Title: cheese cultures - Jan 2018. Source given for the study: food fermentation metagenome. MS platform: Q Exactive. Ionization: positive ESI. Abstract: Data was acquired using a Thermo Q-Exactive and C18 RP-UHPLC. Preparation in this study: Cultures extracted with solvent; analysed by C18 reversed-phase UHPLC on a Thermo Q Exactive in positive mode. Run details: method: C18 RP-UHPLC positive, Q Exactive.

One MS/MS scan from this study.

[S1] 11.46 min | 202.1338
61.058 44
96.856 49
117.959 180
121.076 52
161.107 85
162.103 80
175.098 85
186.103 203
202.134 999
Ion formula C12H16N3+; adduct and structure open. A better scan would help confirm this.
Peak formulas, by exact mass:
121.076 = C7H9N2+ (C5H7N lost)
161.107 = C10H13N2+ (C2H3N lost)
162.103 = C9H12N3+ (C3H4 lost)
186.103 = C11H12N3+ (CH4 lost)
202.134 = precursor
